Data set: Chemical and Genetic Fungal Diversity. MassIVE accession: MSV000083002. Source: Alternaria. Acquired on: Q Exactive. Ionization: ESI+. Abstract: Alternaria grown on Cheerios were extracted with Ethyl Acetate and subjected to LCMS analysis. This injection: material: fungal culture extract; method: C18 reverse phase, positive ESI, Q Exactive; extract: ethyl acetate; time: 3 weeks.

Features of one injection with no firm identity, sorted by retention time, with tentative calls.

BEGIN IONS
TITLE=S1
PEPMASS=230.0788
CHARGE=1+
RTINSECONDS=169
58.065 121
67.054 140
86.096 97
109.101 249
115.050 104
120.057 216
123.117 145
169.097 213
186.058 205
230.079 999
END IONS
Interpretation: Composition C11H13NNaO3+; not identified further. This ion alone may not settle the call.

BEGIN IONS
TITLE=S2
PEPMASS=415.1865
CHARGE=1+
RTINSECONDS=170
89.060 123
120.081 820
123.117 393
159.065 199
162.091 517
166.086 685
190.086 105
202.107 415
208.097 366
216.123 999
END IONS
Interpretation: Tentative composition C22H27N2O6+. (p = 0.61).
Possible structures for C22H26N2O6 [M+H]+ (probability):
CC(C)Oc1ccccc1OC(=O)NCCC(=O)NC(Cc1ccccc1)C(=O)O (in silico), p=11%
not listed, p=89%

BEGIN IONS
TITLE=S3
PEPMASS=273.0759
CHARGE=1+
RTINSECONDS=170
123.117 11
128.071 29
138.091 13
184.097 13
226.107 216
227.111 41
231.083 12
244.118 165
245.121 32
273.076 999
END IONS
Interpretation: Tentative composition C15H13O5+. This scan alone may not settle the call.

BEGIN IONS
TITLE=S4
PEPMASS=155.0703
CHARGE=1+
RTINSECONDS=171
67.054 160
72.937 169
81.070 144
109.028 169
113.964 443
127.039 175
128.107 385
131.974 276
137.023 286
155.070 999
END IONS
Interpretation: Mass differences fit C2H4 to 127.039, C2H6O to 109.028, C2H2O3 to 81.070. Low-mass fragments fit 127.039 C6H7O3+, 109.028 C6H5O2+, 81.070 C6H9+, 67.054 C5H7+.

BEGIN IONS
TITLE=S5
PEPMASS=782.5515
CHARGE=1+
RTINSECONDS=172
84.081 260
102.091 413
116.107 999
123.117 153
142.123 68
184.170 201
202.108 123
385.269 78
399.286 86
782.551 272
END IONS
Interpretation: Low-mass fragments fit 142.123 C8H16NO+, 123.117 C9H15+, 116.107 C6H14NO+, 102.091 C5H12NO+, 84.081 C5H10N+. Possible markers: 84.081 (lysine or pipecolate immonium).

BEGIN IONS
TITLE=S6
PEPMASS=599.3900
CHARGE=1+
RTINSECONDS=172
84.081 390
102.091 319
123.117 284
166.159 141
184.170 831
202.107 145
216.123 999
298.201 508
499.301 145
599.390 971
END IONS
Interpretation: Tentative composition C31H55N2O9+. (p = 0.67)

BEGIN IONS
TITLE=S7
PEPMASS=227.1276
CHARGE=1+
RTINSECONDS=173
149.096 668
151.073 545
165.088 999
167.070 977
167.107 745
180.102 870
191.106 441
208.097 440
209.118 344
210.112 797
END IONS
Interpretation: Mass differences fit H2O to 209.118, 2 H2O to 191.106, C2H4O2 to 167.107. Low-mass fragments fit 149.096 C10H13O+.

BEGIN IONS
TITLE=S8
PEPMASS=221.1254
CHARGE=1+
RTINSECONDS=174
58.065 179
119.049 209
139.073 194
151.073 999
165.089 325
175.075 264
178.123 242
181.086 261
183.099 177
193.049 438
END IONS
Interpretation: Low-mass fragments fit 58.065 C3H8N+.

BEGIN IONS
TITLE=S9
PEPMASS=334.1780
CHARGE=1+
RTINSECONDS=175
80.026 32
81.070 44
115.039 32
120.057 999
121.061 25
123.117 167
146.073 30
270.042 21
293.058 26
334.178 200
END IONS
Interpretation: Likely formula C16H28ClNO4 ([M+H]+, ion C16H29ClNO4+). (p = 0.77).
Possible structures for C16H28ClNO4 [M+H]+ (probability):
CC1(C)CC(OC(=O)CCCC(=O)O)CC(C)(C)N1CCCl (in silico), p=14%
not listed, p=86%

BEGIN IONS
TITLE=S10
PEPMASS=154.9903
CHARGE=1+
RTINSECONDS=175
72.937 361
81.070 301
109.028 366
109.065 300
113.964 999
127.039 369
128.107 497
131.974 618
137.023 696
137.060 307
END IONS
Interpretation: Reads as iron adduct ion (FeC4H7N2O+). (p = 0.93)

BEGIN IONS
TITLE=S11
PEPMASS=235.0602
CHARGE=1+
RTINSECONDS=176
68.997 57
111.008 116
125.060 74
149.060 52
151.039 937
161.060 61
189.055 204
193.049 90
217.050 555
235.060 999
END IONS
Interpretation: Mass differences fit H2O to 217.050, CH2O2 to 189.055. Likely formula C12H10O5 ([M+H]+, ion C12H11O5+). (p = 0.86).
Possible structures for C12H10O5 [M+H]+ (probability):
6-(2,4-dihydroxy-6-methylphenyl)-4-hydroxypyran-2-one, Cc1cc(O)cc(O)c1-c1cc(O)cc(=O)o1, p=37%
3-acetyl-4,7-dihydroxy-5-methylchromen-2-one, CC(=O)c1c(O)c2c(C)cc(O)cc2oc1=O, p=12%
6-[(3,5-dihydroxyphenyl)methyl]-4-hydroxypyran-2-one, O=c1cc(O)cc(Cc2cc(O)cc(O)c2)o1, p=3%
not listed, p=48%

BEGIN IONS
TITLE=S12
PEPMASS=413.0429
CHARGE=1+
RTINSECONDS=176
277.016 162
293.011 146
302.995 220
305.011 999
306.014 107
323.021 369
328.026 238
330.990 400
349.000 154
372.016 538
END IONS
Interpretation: Reads as iron adduct ion (FeC18H17N2O6+). (p = 0.66)

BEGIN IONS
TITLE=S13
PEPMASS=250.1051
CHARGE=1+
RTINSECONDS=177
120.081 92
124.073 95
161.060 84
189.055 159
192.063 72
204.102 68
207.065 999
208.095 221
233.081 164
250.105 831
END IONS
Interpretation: Mass differences fit C2H2O to 208.095. Tentative composition C11H17NNaO4+. This scan alone may not settle the call.

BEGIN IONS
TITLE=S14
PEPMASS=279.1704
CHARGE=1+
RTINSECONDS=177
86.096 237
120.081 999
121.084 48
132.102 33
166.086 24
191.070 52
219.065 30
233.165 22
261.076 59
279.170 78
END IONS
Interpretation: [M+H]+ of C15H22N2O3; a weak lead is H-Phe-Leu-OH, CC(C)CC(NC(=O)C(N)Cc1ccccc1)C(=O)O or something close to it. (p = 0.55)

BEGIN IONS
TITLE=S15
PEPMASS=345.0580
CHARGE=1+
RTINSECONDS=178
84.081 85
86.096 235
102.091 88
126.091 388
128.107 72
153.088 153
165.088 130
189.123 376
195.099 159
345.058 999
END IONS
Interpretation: Low-mass fragments fit 128.107 C7H14NO+, 126.091 C7H12NO+, 102.091 C5H12NO+, 86.096 C5H12N+, 84.081 C5H10N+. Possible markers: 86.096 (leucine or isoleucine immonium), 84.081 (lysine or pipecolate immonium).

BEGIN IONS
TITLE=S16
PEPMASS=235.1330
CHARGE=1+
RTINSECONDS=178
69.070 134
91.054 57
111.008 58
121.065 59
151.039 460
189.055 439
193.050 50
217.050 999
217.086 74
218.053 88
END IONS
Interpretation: Likely formula C14H18O3 ([M+H]+, ion C14H19O3+). Much of the strong signal is not assigned to this ion.

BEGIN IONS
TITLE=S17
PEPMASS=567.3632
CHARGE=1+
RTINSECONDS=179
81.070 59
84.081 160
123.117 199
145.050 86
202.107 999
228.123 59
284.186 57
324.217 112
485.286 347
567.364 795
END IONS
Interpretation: Likely formula C30H50N2O8 ([M+H]+, ion C30H51N2O8+). (p = 0.89)

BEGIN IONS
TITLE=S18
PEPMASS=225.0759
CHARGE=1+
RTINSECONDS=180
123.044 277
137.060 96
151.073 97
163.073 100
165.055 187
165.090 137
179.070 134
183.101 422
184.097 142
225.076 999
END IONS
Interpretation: Mass differences fit CH2O2 to 179.070, C2H4O2 to 165.055. Likely formula C11H12O5 ([M+H]+, ion C11H13O5+). (p = 0.76)

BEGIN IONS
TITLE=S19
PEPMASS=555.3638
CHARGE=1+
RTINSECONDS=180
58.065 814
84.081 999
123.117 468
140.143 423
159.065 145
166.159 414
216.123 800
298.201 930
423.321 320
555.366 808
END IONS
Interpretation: Mass differences fit C5H8O4 to 423.321. Likely formula C29H50N2O8 ([M+H]+, ion C29H51N2O8+). (p = 0.90)

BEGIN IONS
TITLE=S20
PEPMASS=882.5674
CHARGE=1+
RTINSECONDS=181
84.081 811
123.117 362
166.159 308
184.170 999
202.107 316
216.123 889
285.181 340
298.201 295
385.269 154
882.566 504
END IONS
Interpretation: Low-mass fragments fit 166.159 C11H20N+, 123.117 C9H15+, 84.081 C5H10N+. Possible markers: 84.081 (lysine or pipecolate immonium).

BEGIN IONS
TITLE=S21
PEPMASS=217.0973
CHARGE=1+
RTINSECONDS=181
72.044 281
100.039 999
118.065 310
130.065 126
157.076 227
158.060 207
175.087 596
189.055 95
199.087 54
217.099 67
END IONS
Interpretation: Mass differences fit C2H2O to 175.087, C2H4O2 to 157.076. Likely N-Acetyl-beta-oxotryptamine, CC(=O)NCC(=O)c1c[nH]c2ccccc12 (C12H12N2O2, [M+H]+). (p = 0.70).
Possible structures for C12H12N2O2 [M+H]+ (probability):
N-Acetyl-beta-oxotryptamine, CC(=O)NCC(=O)c1c[nH]c2ccccc12, p=70%
N-[(1S)-1-(1H-indol-3-yl)-2-oxoethyl]acetamide, CC(=O)NC(C=O)c1c[nH]c2ccccc12, p=4%
not listed, p=26%

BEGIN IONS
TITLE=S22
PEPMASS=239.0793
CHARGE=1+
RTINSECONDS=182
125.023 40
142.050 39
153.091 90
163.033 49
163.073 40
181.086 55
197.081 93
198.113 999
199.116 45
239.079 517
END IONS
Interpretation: Composition C12H12N2NaO2+; not identified further. This ion alone may not settle the call. Much of the strong signal is not assigned to this ion.

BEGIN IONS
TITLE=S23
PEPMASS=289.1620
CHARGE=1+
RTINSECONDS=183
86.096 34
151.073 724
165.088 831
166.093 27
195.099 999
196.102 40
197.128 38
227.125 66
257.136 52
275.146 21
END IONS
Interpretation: Tentatively COCN(CO)c1nc(N)nc(N(COC)COC)n1 (C10H20N6O4, [M+H]+). Class: Organooxygen compounds. (p = 0.50).
Possible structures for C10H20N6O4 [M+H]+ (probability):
COCN(CO)c1nc(N)nc(N(COC)COC)n1, p=50%
COCNc1nc(NCOC)nc(N(CO)COC)n1, p=13%
not listed, p=37%

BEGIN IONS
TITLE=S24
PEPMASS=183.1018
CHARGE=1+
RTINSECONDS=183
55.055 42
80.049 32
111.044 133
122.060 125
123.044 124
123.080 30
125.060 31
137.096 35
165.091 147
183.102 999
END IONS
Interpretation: Mass differences fit H2O to 165.091, CH2O2 to 137.096, C2H4O2 to 123.080. Likely formula C10H14O3 ([M+H]+, ion C10H15O3+). (p = 0.84)

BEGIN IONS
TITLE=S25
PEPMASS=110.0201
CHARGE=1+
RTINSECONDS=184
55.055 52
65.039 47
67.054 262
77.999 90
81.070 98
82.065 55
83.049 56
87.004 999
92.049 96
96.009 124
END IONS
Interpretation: Unassigned.

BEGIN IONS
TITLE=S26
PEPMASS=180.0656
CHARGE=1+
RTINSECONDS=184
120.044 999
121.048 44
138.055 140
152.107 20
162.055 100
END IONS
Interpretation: Mass differences fit H2O to 162.055, C2H2O to 138.055, C2H4O2 to 120.044. Tentatively N-Acetylanthranilic acid, CC(=O)Nc1ccccc1C(=O)O (C9H9NO3, [M+H]+). (p = 0.68).
Possible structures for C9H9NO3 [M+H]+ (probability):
N-Acetylanthranilic acid, CC(=O)Nc1ccccc1C(=O)O, p=68%
4-Acetamidobenzoic acid, CC(=O)Nc1ccc(C(=O)O)cc1, p=4%
not listed, p=28%

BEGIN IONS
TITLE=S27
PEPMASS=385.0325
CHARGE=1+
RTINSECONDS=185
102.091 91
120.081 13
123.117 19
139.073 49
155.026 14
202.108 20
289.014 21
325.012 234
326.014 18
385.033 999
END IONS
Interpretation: Mass differences fit C2H4O2 to 325.012. Tentative composition C14H16Cl2N2NaO5+. This ion alone may not settle the call. (p = 0.66)

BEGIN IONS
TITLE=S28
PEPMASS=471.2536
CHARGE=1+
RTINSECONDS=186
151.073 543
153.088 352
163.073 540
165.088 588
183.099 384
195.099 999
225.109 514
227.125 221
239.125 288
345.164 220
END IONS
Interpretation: Not annotated.

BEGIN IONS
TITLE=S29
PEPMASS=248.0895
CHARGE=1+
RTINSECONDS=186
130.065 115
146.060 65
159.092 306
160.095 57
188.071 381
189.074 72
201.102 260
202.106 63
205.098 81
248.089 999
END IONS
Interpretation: Composition C11H15NNaO4+; not identified further. This ion alone may not settle the call.

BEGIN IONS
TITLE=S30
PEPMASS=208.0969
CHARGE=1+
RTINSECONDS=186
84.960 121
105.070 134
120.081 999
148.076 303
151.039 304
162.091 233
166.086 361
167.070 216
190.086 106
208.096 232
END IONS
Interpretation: Mass differences fit H2O to 190.086, C2H2O to 166.086, CH2O2 to 162.091, C2H4O2 to 148.076. Likely N-acetylphenylalanine, CC(=O)NC(Cc1ccccc1)C(=O)O (C11H13NO3, [M+H]+). (p = 0.79).
Possible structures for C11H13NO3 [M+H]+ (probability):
N-acetylphenylalanine, CC(=O)NC(Cc1ccccc1)C(=O)O, p=79%
not listed, p=21%
